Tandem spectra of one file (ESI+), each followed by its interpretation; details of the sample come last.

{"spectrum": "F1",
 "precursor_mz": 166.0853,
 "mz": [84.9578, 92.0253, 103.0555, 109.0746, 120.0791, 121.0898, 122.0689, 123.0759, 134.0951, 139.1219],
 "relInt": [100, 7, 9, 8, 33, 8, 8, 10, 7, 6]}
Ion formula probably C9H12NO2+. This scan alone may not settle the call. Much of the strong signal is not assigned to this ion. tR 3.3 min.

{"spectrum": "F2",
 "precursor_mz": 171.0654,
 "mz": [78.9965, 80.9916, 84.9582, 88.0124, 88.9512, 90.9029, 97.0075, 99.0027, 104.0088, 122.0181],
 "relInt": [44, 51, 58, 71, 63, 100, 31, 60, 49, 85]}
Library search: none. No formula scored well. tR 3.4 min.

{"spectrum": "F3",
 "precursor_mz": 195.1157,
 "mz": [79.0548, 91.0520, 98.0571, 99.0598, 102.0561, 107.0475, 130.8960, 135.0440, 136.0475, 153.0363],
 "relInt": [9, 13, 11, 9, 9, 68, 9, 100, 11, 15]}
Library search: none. No formula scored well. Fragments with one fitting formula: 79.0548 C6H7+. tR 3.5 min.

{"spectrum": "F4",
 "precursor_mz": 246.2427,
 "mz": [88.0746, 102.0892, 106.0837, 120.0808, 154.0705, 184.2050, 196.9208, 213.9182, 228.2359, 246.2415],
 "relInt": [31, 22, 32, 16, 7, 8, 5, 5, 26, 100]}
Ion formula probably C14H32NO2+. tR 3.6 min.

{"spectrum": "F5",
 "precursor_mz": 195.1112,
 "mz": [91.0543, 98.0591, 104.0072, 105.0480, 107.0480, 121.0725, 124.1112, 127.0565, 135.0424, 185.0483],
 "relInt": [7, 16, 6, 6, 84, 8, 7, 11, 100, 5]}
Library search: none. No formula scored well. Fragments with one fitting formula: 124.1112 C8H14N+, 91.0543 C7H7+. tR 3.7 min.

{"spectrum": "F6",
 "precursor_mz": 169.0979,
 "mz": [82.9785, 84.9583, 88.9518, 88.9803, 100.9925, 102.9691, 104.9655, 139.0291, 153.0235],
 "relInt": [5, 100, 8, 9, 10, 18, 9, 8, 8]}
Ion formula probably C8H13N2O2+. This scan alone may not settle the call. Much of the strong signal is not assigned to this ion. tR 4.4 min.

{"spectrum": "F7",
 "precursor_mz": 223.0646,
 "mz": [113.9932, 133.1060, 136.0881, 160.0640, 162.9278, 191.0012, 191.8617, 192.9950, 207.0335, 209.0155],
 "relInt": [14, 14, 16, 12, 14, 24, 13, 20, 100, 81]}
Ion formula probably C9H19S3+. This scan alone may not settle the call. Much of the strong signal is not assigned to this ion. tR 4.5 min.

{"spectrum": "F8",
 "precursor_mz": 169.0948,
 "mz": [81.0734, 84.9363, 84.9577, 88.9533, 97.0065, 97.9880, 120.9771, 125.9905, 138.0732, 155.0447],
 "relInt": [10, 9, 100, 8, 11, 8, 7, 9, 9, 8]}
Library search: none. No formula scored well. tR 4.7 min.

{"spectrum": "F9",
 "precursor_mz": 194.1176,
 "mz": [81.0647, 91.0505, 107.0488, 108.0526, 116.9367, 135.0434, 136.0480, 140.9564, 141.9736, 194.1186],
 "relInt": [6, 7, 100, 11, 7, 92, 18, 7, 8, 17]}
Ion formula C11H16NO2+; adduct and structure open. This scan alone may not settle the call. Estimated probability 0.97. tR 4.8 min.
Fragment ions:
m/z 107.0488 C7H7O+ (loss of C4H9NO)
m/z 135.0434 C8H7O2+ (loss of C3H9N)
m/z 194.1186 precursor

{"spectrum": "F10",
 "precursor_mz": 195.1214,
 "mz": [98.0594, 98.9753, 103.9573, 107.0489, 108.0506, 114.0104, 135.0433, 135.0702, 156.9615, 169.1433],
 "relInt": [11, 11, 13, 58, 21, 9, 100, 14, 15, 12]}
Ion formula probably C11H16NO2+. The selected precursor is its M+1 isotope peak. Estimated probability 0.52. tR 5.0 min.

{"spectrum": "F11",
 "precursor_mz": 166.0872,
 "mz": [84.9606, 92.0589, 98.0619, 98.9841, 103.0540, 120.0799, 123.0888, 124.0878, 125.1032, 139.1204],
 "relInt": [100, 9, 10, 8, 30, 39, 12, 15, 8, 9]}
Ion formula probably C9H12NO2+. This scan alone may not settle the call. Much of the strong signal is not assigned to this ion. tR 5.1 min.

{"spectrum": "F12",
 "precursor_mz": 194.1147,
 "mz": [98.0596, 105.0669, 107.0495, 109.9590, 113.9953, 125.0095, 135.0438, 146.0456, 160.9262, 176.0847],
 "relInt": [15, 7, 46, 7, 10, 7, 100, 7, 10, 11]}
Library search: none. No formula scored well. tR 5.3 min.

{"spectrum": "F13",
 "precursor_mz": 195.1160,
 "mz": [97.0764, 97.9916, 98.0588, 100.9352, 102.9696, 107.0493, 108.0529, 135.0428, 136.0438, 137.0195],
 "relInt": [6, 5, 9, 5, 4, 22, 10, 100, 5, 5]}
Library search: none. No formula scored well. tR 5.4 min.

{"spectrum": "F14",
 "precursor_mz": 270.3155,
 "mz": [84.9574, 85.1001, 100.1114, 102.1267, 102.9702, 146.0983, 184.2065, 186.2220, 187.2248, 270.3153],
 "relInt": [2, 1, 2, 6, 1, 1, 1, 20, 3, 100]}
Ion formula C18H40N+; adduct and structure open. Likely class: Organonitrogen compounds. This scan alone may not settle the call. Estimated probability 0.98. tR 5.4 min.
Fragment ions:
m/z 100.1114 C6H14N+
m/z 102.1267 C6H16N+
m/z 184.2065 C12H26N+ (loss of C6H14)
m/z 186.2220 C12H28N+ (loss of C6H12)
m/z 270.3153 precursor

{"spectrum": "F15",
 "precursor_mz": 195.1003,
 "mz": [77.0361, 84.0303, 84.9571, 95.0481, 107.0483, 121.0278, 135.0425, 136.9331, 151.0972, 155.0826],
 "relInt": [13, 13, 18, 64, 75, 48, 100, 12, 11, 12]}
Ion formula C11H15O3+; adduct and structure open. This scan alone may not settle the call. tR 5.5 min.

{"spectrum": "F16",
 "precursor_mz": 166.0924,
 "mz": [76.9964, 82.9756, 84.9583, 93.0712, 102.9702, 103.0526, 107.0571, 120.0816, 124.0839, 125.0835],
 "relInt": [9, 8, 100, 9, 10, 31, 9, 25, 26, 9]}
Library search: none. No formula scored well. tR 5.7 min.

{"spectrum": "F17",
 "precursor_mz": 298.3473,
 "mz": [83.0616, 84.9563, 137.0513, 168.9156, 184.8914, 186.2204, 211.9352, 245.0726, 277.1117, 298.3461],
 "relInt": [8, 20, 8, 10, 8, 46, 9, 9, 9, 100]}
Ion formula probably C20H44N+. tR 5.8 min.

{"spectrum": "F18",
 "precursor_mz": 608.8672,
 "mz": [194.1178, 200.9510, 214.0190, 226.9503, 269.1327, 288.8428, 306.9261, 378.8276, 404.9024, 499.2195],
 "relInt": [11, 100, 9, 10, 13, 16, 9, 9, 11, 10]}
Reads as inorganic or metal-containing ion. Estimated probability 0.65. tR 6.2 min.

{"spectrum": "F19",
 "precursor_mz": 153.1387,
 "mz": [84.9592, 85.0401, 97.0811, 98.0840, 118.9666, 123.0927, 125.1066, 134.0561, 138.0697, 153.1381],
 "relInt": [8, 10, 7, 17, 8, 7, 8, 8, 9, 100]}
Ion formula C9H17N2+; adduct and structure open. tR 6.4 min.

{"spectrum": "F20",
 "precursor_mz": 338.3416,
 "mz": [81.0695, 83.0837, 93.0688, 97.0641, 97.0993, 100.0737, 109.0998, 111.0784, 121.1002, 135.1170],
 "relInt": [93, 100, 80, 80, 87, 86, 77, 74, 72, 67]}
Ion formula C22H44NO+; adduct and structure open. tR 6.4 min.

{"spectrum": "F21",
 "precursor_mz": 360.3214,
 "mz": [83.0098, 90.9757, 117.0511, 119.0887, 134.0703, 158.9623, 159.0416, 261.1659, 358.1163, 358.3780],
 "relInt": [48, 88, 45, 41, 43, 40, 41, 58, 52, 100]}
Ion formula probably C22H43NNaO+. This ion alone may not settle the call. Much of the strong signal is not assigned to this ion. tR 6.4 min.

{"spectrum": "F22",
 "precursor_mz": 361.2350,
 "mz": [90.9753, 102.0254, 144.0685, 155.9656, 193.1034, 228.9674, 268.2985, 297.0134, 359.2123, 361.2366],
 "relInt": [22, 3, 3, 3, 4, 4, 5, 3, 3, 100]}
Ion formula probably C20H34NaO4+. This scan alone may not settle the call. tR 6.4 min.

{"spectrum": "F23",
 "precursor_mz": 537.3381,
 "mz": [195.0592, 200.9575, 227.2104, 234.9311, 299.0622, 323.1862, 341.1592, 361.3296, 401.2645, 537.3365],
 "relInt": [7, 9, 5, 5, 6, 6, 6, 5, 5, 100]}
Ion formula probably C28H50NaO8+. This scan alone may not settle the call. tR 6.4 min.

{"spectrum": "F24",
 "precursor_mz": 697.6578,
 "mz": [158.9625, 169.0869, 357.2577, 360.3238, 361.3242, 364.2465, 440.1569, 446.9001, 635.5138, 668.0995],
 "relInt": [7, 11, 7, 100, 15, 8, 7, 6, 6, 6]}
Ion formula C44H86N2NaO2+; adduct and structure open. This scan alone may not settle the call. Estimated probability 0.96. tR 6.5 min.
Fragment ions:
m/z 360.3238 C22H43NNaO+

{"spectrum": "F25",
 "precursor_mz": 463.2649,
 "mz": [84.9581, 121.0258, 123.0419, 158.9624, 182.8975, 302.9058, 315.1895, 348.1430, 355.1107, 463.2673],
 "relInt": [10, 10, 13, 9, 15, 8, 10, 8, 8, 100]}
Ion formula probably C24H40NaO7+. This scan alone may not settle the call. tR 6.5 min.

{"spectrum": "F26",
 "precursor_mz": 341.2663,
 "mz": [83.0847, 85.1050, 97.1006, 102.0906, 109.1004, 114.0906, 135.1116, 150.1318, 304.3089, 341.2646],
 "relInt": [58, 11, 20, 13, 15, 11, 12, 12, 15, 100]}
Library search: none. No formula scored well. Fragments with one fitting formula: 109.1004 C8H13+, 97.1006 C7H13+, 83.0847 C6H11+. tR 6.5 min.

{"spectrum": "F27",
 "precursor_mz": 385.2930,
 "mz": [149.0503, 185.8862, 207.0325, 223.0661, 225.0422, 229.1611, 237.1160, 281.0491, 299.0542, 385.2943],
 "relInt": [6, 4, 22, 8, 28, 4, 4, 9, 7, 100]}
Reads as siloxane background ion. This scan alone may not settle the call. Estimated probability 0.93. tR 6.6 min.

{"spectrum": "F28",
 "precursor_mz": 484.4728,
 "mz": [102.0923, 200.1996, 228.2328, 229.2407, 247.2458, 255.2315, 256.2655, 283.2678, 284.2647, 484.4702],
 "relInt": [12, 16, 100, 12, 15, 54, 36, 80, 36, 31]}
Ion formula C30H62NO3+; adduct and structure open. tR 6.6 min.

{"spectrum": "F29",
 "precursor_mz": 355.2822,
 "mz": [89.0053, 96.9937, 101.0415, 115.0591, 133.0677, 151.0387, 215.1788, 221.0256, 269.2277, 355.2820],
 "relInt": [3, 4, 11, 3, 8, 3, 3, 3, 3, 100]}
Ion formula probably C21H39O4+. This scan alone may not settle the call. tR 6.7 min.

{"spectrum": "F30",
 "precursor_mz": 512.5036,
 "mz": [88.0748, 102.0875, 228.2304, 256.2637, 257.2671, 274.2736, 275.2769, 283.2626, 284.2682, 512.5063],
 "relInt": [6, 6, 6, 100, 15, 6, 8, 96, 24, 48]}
Ion formula C32H66NO3+; adduct and structure open. This scan alone may not settle the call. Estimated probability 0.94. tR 6.7 min.
Fragment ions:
m/z 88.0748 C4H10NO+
m/z 256.2637 C16H34NO+
m/z 274.2736 C16H36NO2+
m/z 283.2626 C18H35O2+
m/z 512.5063 precursor

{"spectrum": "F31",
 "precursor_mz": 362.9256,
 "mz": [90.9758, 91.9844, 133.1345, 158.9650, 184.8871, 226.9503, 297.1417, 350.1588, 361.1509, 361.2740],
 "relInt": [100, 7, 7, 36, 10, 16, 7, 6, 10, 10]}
Reads as inorganic or metal-containing ion. Estimated probability 0.80. tR 6.8 min.

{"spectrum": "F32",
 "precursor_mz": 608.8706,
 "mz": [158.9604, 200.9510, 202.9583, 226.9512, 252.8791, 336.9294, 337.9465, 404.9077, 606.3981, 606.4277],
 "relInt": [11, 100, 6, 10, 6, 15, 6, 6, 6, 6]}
Reads as inorganic or metal-containing ion. Estimated probability 0.65. tR 6.8 min.

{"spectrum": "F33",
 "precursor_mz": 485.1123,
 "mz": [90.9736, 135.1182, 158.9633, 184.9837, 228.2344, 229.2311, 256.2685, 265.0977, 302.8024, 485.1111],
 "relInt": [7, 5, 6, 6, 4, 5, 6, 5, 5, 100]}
Ion formula probably C23H21F3N2NaO3S+. This ion alone may not settle the call. Estimated probability 0.79. tR 6.8 min.
Fragment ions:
m/z 135.1182 C7H16FO+
m/z 485.1111 precursor

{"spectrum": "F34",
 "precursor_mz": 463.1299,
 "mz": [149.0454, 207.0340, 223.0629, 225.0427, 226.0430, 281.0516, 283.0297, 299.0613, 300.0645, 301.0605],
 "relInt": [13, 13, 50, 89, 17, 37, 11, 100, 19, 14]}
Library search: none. No formula scored well. tR 6.8 min.

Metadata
Instrument: maXis
Run type: blank
Method: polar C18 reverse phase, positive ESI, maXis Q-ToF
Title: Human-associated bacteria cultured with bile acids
